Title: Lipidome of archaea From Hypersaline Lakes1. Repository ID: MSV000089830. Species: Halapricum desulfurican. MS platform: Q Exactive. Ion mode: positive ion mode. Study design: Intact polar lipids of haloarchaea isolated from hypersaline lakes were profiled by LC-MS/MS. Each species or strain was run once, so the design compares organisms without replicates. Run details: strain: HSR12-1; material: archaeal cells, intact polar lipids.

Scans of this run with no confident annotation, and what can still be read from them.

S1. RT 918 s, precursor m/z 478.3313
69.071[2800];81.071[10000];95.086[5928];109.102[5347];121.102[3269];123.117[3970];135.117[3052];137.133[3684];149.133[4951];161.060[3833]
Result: Tentatively 2,3-epoxymenatetrenone, CC(C)=CCCC(C)=CCCC(C)=CCCC(C)=CCC12OC1(C)C(=O)c1ccccc1C2=O (C31H40O3, [M+NH4]+).
Chance of each structure for C31H40O3 [M+NH4]+: 2,3-epoxymenatetrenone, CC(C)=CCCC(C)=CCCC(C)=CCCC(C)=CCC12OC1(C)C(=O)c1ccccc1C2=O, p=0.61; something else, p=0.39

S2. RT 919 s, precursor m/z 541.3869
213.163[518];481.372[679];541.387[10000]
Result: Composition C32H54NaO5+; not identified further. This ion alone may not settle the call.

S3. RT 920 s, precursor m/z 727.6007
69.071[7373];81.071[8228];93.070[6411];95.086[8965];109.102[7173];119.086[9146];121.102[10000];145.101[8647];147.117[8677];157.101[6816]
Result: Tentative composition C50H79O3+.
Chance of each structure for C50H78O3 [M+H]+: CC(C)=CCC(CCC(C)=CC=CC(C)=CC=CC(C)=CC=CC=C(C)C=CC=C(C)C=CC=C(C)CCC(CCC(C)(C)O)C(C)(C)O)C(C)(C)O (in silico), p=0.17; something else, p=0.83

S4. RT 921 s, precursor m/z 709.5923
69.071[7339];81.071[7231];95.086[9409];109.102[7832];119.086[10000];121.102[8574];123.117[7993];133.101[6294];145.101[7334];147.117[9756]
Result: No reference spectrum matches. No formula scored well. Low-mass fragments fit 121.102 C9H13+, 119.086 C9H11+, 95.086 C7H11+.

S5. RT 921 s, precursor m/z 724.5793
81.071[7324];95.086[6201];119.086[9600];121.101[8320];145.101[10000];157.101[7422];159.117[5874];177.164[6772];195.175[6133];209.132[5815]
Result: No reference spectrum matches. No formula scored well. Low-mass fragments fit 121.101 C9H13+, 119.086 C9H11+, 81.071 C6H9+.

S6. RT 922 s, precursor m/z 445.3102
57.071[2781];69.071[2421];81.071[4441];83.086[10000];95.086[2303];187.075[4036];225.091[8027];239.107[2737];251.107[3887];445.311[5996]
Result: Main product ions: 225.091 C15H13O2+, 83.086 C6H11+. [M+H]+ of C31H40O2; a weak lead is Menaquinone-4, CC(C)=CCCC(C)=CCCC(C)=CCCC(C)=CCC1=C(C)C(=O)c2ccccc2C1=O or something close to it.
Chance of each structure: Menaquinone-4, CC(C)=CCCC(C)=CCCC(C)=CCCC(C)=CCC1=C(C)C(=O)c2ccccc2C1=O as [M+H]+, p=0.34; CC(C)=CCCC(C)=CCCC(C)=CCCC1(C)C=Cc2c(C)c(O)c3ccccc3c2O1 as [M+H]+, p=0.27; CC(C)=CCCC(C)=CCCC(C)=CCCC(C)(O)C=Cc1c(C)c(O)c2ccccc2c1O as [M+H-H2O]+, p=0.05; something else, p=0.34

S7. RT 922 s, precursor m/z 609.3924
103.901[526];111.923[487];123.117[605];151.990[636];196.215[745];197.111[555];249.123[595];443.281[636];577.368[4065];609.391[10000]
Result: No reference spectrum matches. No formula scored well. Losses from the precursor: CH4O to 577.368. Low-mass fragments fit 123.117 C9H15+.

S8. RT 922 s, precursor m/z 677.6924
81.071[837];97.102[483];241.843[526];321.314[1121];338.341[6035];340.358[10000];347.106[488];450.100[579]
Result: Tentative composition C44H89N2O2+.

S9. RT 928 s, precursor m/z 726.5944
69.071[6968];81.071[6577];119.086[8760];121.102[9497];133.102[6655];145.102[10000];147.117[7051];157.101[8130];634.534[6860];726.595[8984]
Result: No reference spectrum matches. No formula scored well. Low-mass fragments fit 145.102 C11H13+, 121.102 C9H13+, 119.086 C9H11+.

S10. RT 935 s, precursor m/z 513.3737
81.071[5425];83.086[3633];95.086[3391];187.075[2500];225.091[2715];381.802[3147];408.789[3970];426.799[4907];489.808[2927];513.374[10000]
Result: Fragments: 95.086 C7H11+, 83.086 C6H11+, 81.071 C6H9+. [M+H]+ of C36H48O2; a weak lead is CC(C)=CCCC(C)=CCCC(C)=CCCC(C)=CCCC(C)=CCC1=C(C)C(=O)c2ccccc2C1=O or something close to it. Class: Prenol lipids.
Chance of each structure for C36H48O2 [M+H]+: CC(C)=CCCC(C)=CCCC(C)=CCCC(C)=CCCC(C)=CCC1=C(C)C(=O)c2ccccc2C1=O, p=0.25; something else, p=0.75

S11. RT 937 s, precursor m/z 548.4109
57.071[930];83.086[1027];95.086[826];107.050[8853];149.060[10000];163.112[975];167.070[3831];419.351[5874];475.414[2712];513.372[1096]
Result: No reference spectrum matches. No formula scored well. Low-mass fragments fit 107.050 C7H7O+, 95.086 C7H11+, 83.086 C6H11+.

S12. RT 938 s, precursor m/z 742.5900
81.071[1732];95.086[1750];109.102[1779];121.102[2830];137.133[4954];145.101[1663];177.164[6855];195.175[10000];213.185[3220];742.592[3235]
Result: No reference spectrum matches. No formula scored well. Low-mass fragments fit 121.102 C9H13+, 109.102 C8H13+, 95.086 C7H11+.

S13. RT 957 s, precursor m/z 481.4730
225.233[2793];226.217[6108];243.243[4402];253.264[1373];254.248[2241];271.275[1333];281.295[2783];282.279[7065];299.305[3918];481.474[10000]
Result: Assigned ions: 226.217 C14H28NO+, 225.233 C14H29N2+. C30H61N2O2+; most likely C30H60N2O2 as [M+H]+. No structure assigned.

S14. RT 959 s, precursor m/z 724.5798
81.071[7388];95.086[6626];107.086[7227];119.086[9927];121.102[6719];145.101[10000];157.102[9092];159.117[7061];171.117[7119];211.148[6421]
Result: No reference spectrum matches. No formula scored well. Low-mass fragments fit 157.102 C12H13+, 145.101 C11H13+, 119.086 C9H11+.

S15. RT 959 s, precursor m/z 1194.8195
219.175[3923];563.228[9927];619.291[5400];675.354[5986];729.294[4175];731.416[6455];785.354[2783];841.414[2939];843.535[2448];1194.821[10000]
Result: Tentative composition C73H112NO12+.

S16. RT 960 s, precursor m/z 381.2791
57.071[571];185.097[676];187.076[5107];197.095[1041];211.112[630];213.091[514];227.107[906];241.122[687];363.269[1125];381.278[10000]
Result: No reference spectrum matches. No formula scored well. Losses from the precursor: H2O to 363.269.

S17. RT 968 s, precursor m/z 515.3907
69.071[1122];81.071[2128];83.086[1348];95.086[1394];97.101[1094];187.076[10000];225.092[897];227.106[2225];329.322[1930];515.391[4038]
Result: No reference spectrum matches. No formula scored well. Low-mass fragments fit 95.086 C7H11+, 83.086 C6H11+, 81.071 C6H9+.

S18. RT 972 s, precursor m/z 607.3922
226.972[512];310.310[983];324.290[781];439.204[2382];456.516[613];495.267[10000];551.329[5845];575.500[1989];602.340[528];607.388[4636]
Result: Tentative composition C38H56O4P+.

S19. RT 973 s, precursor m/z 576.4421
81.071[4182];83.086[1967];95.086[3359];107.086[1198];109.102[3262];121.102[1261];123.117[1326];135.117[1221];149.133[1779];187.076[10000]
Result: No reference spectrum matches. No formula scored well. Low-mass fragments fit 109.102 C8H13+, 95.086 C7H11+, 81.071 C6H9+.

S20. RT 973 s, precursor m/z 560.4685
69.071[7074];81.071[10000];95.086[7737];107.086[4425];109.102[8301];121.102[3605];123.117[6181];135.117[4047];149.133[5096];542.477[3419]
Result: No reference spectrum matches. Candidate ion formulas, none certain: C35H62NO4+ (74% of fragment height). Low-mass fragments fit 109.102 C8H13+, 95.086 C7H11+, 81.071 C6H9+.

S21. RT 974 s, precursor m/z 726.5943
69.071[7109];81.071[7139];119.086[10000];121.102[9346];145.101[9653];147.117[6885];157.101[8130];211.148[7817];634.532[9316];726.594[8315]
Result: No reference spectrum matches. No formula scored well. Low-mass fragments fit 145.101 C11H13+, 121.102 C9H13+, 119.086 C9H11+.

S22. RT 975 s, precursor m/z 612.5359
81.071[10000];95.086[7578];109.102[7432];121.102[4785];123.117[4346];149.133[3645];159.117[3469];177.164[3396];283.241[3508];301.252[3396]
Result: Peaks explained: 95.086 C7H11+, 81.071 C6H9+. C40H70NO3+; most likely C40H66O3 as [M+NH4]+. No structure assigned.

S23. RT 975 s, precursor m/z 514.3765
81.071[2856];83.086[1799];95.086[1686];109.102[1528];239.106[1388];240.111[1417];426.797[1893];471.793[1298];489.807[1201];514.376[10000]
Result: Tentative composition C36H49O2+. What was isolated is the M+1 isotope of that ion.

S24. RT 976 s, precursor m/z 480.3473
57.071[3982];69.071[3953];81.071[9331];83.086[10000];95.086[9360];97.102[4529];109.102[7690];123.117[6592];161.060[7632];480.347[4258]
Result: Assigned ions: 161.060 C10H9O2+, 123.117 C9H15+, 109.102 C8H13+, 95.086 C7H11+, 83.086 C6H11+, 81.071 C6H9+. Tentative composition C31H46NO3+.

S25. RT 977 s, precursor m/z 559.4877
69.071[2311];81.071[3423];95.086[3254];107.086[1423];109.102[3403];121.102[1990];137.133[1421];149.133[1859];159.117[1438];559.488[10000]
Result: Tentative composition C40H63O+. This ion alone may not settle the call.

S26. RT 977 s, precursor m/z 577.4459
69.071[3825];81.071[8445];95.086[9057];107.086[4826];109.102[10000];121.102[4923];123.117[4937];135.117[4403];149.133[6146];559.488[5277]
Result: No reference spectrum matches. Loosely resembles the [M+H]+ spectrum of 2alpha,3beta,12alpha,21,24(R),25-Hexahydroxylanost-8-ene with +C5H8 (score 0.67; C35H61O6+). Candidate ion formulas, none certain: C35H61O6+ (74% of fragment height). Low-mass fragments fit 109.102 C8H13+, 95.086 C7H11+, 81.071 C6H9+.

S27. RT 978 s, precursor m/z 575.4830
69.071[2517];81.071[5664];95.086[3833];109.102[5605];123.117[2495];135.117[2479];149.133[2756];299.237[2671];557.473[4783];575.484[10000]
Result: Tentative composition C40H63O2+. The call may need more than this one scan.

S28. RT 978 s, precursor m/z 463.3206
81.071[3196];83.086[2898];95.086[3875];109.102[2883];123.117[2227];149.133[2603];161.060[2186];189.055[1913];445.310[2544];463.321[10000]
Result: Peaks explained: 95.086 C7H11+, 83.086 C6H11+, 81.071 C6H9+. Tentative composition C31H43O3+.

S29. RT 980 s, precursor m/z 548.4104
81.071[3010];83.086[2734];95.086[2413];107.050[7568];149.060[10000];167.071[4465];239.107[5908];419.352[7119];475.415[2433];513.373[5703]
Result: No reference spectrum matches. No formula scored well. Low-mass fragments fit 107.050 C7H7O+, 83.086 C6H11+, 81.071 C6H9+.

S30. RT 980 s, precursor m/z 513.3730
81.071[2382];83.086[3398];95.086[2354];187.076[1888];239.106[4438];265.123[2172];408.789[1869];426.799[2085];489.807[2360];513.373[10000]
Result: Assigned ions: 83.086 C6H11+, 81.071 C6H9+. Tentative composition C36H49O2+.

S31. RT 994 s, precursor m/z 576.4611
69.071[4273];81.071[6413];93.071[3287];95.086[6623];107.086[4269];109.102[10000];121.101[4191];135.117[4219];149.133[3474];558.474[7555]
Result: C35H62NO5+; most likely C35H58O5 as [M+NH4]+. No structure assigned.

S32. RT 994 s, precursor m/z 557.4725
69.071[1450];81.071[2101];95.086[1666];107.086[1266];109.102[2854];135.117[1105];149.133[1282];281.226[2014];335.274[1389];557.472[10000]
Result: Tentative composition C40H61O+. A better scan would help confirm this.

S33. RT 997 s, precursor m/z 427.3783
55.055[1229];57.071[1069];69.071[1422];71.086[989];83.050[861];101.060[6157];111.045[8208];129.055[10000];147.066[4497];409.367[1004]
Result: C26H51O4+; most likely C26H50O4 as [M+H]+. No structure assigned. Class: Fatty Acyls.
Chance of each structure for C26H50O4 [M+H]+: bis(8-methylnonyl) hexanedioate, CC(C)CCCCCCCOC(=O)CCCCC(=O)OCCCCCCCC(C)C, p=0.07; didecyl hexanedioate, CCCCCCCCCCOC(=O)CCCCC(=O)OCCCCCCCCCC, p=0.03; something else, p=0.90

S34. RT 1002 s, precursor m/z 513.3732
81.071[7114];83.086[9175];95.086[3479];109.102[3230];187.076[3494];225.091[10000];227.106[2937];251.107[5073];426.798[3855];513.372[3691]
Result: [M+H]+ of C36H48O2; a weak lead is CC(C)=CCCC(C)=CCCC(C)=CCCC(C)=CCCC(C)=CCC1=C(C)C(=O)c2ccccc2C1=O or something close to it.
Chance of each structure for C36H48O2 [M+H]+: CC(C)=CCCC(C)=CCCC(C)=CCCC(C)=CCCC(C)=CCC1=C(C)C(=O)c2ccccc2C1=O, p=0.26; something else, p=0.74
